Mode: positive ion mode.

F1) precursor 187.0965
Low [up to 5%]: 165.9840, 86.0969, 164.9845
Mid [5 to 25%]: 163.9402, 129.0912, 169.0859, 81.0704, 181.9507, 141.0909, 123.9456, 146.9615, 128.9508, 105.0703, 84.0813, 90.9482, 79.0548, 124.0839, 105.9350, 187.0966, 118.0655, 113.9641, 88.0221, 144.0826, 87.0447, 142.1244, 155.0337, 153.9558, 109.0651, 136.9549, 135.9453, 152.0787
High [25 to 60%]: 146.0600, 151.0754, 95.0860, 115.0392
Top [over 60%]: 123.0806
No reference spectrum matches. No formula scored well. Losses from the precursor: H2O to 169.0859, 2 H2O to 151.0754, CH2O2 to 141.0909, CH2O2 + H2O to 123.0806. Fragments with one fitting formula: 129.0912 C7H13O2+, 123.0806 C8H11O+, 118.0655 C8H8N+, 115.0392 C5H7O3+, 109.0651 C7H9O+, 95.0860 C7H11+, 87.0447 C4H7O2+, 84.0813 C5H10N+, 81.0704 C6H9+, 79.0548 C6H7+. tR 92 s.

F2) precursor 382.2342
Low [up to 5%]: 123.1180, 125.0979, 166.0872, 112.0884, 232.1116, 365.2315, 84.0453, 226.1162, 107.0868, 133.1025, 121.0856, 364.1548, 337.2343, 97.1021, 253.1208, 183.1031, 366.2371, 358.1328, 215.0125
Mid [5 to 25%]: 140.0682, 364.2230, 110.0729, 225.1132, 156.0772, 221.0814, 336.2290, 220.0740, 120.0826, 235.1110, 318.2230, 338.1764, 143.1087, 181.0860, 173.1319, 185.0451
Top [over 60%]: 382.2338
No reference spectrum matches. No formula scored well. Losses from the precursor: H2O to 364.2230, CH2O2 to 336.2290. Fragments with one fitting formula: 173.1319 C13H17+, 166.0872 C9H12NO2+, 97.1021 C7H13+, 84.0453 C4H6NO+. tR 70 s.

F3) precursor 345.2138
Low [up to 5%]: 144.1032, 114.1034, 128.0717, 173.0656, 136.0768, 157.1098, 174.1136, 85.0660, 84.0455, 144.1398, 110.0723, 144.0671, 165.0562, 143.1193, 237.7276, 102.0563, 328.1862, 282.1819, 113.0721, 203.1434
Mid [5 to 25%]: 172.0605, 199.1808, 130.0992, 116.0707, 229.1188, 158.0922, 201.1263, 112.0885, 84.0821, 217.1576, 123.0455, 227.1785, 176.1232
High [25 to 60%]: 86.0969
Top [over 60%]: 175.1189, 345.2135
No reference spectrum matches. Tentative formulas, best first: C15H29N4O5+ (75% of fragment height). The first would be C15H28N4O5 as [M+H]+. Assuming C15H29N4O5+: fragments: 229.1188 C10H17N2O4+, 199.1808 C11H23N2O+, 175.1189 C6H15N4O2+, 172.0605 C7H10NO4+, 158.0922 C6H12N3O2+, 116.0707 C5H10NO2+, 86.0969 C5H12N+. tR 82 s.

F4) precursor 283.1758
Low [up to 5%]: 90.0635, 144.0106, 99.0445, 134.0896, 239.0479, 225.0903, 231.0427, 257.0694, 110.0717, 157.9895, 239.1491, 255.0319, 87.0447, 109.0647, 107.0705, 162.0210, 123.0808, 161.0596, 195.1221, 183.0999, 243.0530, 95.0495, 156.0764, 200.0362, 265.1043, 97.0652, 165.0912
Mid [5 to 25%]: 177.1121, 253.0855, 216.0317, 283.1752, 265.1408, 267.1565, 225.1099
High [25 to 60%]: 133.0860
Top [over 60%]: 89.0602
Likely Hexaethylene glycol, OCCOCCOCCOCCOCCOCCO or a close isomer (C12H26O7, [M+H]+). Confidence 0.73. tR 96 s.
Structure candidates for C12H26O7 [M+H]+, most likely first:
Hexaethylene glycol, OCCOCCOCCOCCOCCOCCO, p=44%
other, p=56%
Peak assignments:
m/z 89.0602 C4H9O2+
m/z 99.0445 C5H7O2+
m/z 133.0860 C6H13O3+
m/z 177.1121 C8H17O4+
m/z 283.1752 precursor

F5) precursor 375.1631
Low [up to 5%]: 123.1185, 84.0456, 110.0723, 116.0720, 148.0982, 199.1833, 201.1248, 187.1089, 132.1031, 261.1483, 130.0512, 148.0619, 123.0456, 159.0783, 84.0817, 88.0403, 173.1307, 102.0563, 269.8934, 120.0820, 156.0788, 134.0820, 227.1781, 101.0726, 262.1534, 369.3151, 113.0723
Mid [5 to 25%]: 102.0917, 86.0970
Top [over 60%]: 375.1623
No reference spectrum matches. No formula scored well. Fragments with one fitting formula: 102.0917 C5H12NO+, 86.0970 C5H12N+, 84.0817 C5H10N+. tR 91 s.

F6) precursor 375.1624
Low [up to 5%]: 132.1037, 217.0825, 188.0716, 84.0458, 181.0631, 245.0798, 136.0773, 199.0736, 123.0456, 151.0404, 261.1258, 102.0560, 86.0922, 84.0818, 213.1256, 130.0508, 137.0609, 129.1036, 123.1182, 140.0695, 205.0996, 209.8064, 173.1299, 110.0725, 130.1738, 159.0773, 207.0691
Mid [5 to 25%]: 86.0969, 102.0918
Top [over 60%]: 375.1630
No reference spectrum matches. No formula scored well. Fragments with one fitting formula: 130.0508 C5H8NO3+, 102.0918 C5H12NO+, 86.0969 C5H12N+. tR 68 s.

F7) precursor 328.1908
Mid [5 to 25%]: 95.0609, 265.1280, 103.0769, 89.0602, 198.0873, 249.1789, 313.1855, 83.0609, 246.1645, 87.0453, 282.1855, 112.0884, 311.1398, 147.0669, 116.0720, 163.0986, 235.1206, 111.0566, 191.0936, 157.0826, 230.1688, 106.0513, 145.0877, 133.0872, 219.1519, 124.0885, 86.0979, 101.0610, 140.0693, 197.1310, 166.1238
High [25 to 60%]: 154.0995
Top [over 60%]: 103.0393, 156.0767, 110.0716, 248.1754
Best ion formula, uncertain: C20H26NO3+. tR 79 s.

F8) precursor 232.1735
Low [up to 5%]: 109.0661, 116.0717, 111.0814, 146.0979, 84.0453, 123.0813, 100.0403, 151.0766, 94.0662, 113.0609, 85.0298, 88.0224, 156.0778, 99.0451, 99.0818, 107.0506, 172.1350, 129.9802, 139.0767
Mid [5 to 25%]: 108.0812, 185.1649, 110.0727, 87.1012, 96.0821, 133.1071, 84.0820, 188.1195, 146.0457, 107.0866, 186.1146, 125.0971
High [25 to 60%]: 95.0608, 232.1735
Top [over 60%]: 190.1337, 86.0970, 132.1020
Ion C11H23N2O3+, likely [M+H]+ of C11H22N2O3; structure open. What was isolated is the M+1 isotope of that ion. Confidence 0.84. tR 71 s.

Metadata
Organism or sample type: Homo sapiens
Acquired on: Q Exactive
Preparation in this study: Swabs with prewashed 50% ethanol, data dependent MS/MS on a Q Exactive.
Extract: 50% ethanol swab
Material: skin or object surface swab
Dataset: MS Group 4 Person 4.1 through 4.4
Repository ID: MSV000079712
